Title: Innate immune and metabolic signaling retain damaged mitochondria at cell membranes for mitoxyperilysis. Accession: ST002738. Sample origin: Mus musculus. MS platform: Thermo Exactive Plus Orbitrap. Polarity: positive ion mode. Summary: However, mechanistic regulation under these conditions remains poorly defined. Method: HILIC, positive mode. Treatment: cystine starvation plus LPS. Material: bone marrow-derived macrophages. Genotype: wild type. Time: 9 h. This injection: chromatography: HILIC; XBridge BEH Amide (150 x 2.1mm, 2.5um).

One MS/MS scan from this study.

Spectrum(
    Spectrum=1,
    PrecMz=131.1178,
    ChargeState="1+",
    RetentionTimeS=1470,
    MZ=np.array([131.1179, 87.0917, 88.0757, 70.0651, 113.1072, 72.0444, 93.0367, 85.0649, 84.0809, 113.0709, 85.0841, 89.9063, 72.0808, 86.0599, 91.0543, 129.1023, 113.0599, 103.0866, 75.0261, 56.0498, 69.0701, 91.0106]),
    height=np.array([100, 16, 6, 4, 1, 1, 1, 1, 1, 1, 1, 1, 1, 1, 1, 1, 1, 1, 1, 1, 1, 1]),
    annotation=["C6H15N2O+ (precursor)", "C4H11N2+ (C2H4O lost)", "C4H10NO+ (C2H5N lost)", "C4H8N+ (C2H7NO lost)", "C6H13N2+ (H2O lost)", "C3H6NO+ (C3H9N lost)", "", "C5H9O+ (CH6N2 lost)", "C5H10N+ (CH5NO lost)", "", "", "", "C4H10N+ (C2H5NO lost)", "C4H8NO+ (C2H7N lost)", "", "", "", "C4H11N2O+ (C2H4 lost)", "", "", "", ""]
)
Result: Tentatively 1-Piperazineethanol, OCCN1CCNCC1 or a related isomer (C6H14N2O, [M+H]+).
Ranked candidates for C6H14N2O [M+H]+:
- 1-Piperazineethanol, OCCN1CCNCC1 (0.34)
- not listed (0.66)
